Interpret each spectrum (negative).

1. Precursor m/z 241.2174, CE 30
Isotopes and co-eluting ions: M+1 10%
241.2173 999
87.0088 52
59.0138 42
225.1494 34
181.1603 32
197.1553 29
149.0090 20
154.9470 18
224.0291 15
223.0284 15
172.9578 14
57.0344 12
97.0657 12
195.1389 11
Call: Tentative composition C15H29O2-. It comes off at 8.4 min.

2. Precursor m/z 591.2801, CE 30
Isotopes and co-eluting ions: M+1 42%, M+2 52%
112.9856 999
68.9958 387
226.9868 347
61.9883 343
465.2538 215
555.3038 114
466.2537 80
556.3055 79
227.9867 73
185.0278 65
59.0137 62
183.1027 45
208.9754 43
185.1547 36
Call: Neutral losses: HCl to 555.3038. Fragments with one fitting formula: 59.0137 C2H3O2-. It comes off at 8.6 min.

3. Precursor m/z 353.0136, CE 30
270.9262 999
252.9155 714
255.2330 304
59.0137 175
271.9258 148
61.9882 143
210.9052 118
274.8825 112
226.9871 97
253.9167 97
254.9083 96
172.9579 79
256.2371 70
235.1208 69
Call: Reads as inorganic or metal-containing ion. It comes off at 8.6 min.

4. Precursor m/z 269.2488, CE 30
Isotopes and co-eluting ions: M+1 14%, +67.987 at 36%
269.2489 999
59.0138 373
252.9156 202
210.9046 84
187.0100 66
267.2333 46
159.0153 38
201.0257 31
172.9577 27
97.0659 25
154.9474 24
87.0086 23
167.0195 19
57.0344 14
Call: Ion C17H33O2-, likely [M-H]- of C17H34O2; structure open. It comes off at 8.5 min.

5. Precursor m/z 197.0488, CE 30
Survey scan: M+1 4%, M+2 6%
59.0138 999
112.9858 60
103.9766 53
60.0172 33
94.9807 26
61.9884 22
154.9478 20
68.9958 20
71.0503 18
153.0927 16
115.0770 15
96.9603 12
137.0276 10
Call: Fragments with one fitting formula: 59.0138 C2H3O2-. Candidate ion formulas, none certain: C6H13O5S- (score 0.93, explains 57%). If right, neutral C6H14O5S, [M-H]-. It comes off at 8.6 min.

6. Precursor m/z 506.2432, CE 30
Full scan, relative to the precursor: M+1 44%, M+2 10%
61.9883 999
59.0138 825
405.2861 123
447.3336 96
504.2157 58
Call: Fragments with one fitting formula: 59.0138 C2H3O2-. Candidate ion formulas, none certain: C23H42NO7P2- (score 0.15, explains 80%). It comes off at 8.4 min.

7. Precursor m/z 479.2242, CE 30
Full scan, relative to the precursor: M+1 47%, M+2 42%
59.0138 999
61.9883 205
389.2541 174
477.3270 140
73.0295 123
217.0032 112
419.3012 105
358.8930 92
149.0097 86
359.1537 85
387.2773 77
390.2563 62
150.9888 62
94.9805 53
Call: Fragments with one fitting formula: 73.0295 C3H5O2-, 59.0138 C2H3O2-. It comes off at 8.4 min.

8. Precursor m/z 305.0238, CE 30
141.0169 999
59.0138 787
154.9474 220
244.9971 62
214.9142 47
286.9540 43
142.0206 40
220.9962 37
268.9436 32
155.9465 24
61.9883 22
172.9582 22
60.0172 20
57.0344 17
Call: Reads as salt cluster ion (C8H12O8Na3-). It comes off at 8.8 min.

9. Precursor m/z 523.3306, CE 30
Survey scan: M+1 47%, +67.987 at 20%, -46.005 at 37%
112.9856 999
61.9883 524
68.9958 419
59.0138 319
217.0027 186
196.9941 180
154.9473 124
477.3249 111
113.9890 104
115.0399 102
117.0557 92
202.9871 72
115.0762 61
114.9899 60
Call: Neutral losses: CH2O2 to 477.3249. Fragments with one fitting formula: 117.0557 C5H9O3-, 115.0762 C6H11O2-, 115.0399 C5H7O3-, 59.0138 C2H3O2-. It comes off at 8.7 min.

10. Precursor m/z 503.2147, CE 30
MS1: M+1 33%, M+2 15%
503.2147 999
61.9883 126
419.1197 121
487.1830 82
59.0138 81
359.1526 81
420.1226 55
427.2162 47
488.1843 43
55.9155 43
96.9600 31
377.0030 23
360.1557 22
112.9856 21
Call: Fragments with one fitting formula: 59.0138 C2H3O2-. It comes off at 8.4 min.

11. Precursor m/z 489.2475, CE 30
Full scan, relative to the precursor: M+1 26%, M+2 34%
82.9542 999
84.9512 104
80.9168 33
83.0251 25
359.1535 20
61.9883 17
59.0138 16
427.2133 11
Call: Candidate ion formulas, none certain: C21H42ClO10- (score 0.11, explains 52%). It comes off at 8.4 min.

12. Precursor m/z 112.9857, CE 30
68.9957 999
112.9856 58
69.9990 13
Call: [M-H]- of C2HF3O2, probably Trifluoroacetic acid, O=C(O)C(F)(F)F. Likely class: Carboxylic acids and derivatives. This scan alone may not settle the call. It comes off at 8.4 min.
Chance of each structure for C2HF3O2 [M-H]-: Trifluoroacetic acid, O=C(O)C(F)(F)F, p=0.77 | other, p=0.23
Fragment ions: 68.9957 = CF3- (loss of CO2) | 112.9856 = C2F3O2- (precursor)

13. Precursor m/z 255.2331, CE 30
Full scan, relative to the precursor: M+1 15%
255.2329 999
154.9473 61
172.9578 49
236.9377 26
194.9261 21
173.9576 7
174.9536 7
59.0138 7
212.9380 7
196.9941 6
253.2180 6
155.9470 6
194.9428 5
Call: The ion is C16H31O2-. It comes off at 8.5 min.

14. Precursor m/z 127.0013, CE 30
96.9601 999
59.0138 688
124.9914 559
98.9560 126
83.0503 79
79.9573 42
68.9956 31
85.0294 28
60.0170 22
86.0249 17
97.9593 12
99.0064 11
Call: Fragments with one fitting formula: 59.0138 C2H3O2-. It comes off at 8.5 min.

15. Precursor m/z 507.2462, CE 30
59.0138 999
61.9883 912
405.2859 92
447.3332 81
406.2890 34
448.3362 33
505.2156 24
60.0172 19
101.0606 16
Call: Fragments with one fitting formula: 59.0138 C2H3O2-. Candidate ion formulas, none certain: C24H35N4O8- (score 0.16, explains 63%). The spectrum may be mixed. It comes off at 8.5 min.

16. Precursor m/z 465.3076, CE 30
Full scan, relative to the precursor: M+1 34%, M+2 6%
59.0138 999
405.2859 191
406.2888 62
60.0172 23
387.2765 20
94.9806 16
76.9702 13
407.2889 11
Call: Neutral losses: C2H4O2 to 405.2859. Candidate ion formulas, none certain: C23H45O9- (score 0.83, explains 68%); C24H41N4O5- (score 0.12, explains 68%). Under C23H45O9-: peaks explained: 405.2859 C21H41O7-, 59.0138 C2H3O2-. It comes off at 8.6 min.

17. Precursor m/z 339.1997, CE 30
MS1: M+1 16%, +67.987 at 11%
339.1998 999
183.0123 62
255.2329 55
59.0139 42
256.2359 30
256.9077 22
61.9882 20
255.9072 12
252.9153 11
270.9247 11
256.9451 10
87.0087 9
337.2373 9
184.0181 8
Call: Tentative composition C19H31O3S-. It comes off at 8.8 min.

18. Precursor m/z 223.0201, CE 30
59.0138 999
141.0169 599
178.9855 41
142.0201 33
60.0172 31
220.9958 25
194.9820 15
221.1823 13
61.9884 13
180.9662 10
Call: Reads as salt cluster ion (C6H9O6Na2-). It comes off at 8.6 min.

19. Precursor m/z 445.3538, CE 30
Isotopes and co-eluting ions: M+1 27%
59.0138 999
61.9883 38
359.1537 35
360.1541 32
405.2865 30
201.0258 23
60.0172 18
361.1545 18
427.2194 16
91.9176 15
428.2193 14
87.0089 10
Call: Fragments with one fitting formula: 59.0138 C2H3O2-. Candidate ion formulas, none certain: C25H49O6- (score 0.80, explains 42%). It comes off at 8.6 min.

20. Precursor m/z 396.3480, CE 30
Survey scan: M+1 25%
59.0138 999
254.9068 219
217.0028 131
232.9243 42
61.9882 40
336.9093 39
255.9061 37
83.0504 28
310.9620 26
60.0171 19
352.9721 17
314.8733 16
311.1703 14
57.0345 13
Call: Fragments with one fitting formula: 59.0138 C2H3O2-. Candidate ion formulas, none certain: C24H46NO3- (score 0.72, explains 40%). If right, neutral C24H47NO3, [M-H]-. It comes off at 8.7 min.

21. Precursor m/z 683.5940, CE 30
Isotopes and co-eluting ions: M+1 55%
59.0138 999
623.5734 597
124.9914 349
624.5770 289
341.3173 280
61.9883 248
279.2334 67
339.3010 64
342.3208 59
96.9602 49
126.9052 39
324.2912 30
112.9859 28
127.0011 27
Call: Neutral losses: C2H4O2 to 623.5734. Fragments with one fitting formula: 59.0138 C2H3O2-. It comes off at 8.6 min.

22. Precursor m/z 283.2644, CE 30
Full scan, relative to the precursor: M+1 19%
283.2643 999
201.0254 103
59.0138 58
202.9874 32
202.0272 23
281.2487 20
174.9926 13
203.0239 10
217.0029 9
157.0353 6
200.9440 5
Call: Ion C18H35O2-, likely [M-H]- of C18H36O2; structure open. It comes off at 8.6 min.

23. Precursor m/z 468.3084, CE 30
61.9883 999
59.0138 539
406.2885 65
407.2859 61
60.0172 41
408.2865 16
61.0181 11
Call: Fragments with one fitting formula: 59.0138 C2H3O2-. Candidate ion formulas, none certain: C24H42N3O6- (score 0.60, explains 70%); C22H47NO7P- (score 0.17, explains 65%). The spectrum may be mixed. It comes off at 8.6 min.

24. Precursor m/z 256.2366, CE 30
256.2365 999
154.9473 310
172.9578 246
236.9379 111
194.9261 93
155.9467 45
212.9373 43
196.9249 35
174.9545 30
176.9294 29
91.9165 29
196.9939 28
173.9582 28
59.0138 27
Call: The ion is C16H31O2-. The selected precursor is its M+1 isotope peak. It comes off at 8.4 min.

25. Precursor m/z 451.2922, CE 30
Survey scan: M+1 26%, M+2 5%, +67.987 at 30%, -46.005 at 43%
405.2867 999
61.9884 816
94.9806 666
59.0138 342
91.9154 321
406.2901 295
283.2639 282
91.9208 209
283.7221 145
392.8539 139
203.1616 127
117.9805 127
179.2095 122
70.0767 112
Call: Neutral losses: CH2O2 to 405.2867. Fragments with one fitting formula: 59.0138 C2H3O2-. It comes off at 8.4 min.

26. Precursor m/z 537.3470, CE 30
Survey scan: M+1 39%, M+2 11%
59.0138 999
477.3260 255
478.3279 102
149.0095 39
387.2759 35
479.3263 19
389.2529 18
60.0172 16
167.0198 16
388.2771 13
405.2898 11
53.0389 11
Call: Neutral losses: C2H4O2 to 477.3260. Fragments with one fitting formula: 59.0138 C2H3O2-. It comes off at 8.7 min.

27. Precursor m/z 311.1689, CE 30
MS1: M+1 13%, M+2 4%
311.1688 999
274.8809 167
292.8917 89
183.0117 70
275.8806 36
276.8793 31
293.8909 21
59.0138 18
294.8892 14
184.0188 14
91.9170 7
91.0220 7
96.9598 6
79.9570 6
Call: Ion C17H27O3S-, likely [M-H]- of C17H28O3S; structure open. It comes off at 8.7 min.

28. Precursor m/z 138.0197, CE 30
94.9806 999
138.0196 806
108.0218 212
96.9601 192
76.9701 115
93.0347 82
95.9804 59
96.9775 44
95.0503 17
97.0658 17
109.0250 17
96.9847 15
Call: The ion is C6H4NO3-. Some main peaks are unassigned, so the spectrum may be mixed. It comes off at 8.5 min.

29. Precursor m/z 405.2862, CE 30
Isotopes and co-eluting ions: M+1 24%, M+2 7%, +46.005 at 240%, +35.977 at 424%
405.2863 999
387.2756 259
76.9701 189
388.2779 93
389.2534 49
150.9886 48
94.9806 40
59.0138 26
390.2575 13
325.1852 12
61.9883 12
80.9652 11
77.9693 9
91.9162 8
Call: Neutral losses: H2O to 387.2756. Fragments with one fitting formula: 59.0138 C2H3O2-. It comes off at 8.7 min.

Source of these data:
Organism: Homo sapiens
MS platform: Thermo Q Exactive Orbitrap
Preparation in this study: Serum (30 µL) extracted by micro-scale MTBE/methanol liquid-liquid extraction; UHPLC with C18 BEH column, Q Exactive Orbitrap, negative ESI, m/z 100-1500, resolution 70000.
Clinical group: healthy control
Material: blood serum
Treatment: placebo
Run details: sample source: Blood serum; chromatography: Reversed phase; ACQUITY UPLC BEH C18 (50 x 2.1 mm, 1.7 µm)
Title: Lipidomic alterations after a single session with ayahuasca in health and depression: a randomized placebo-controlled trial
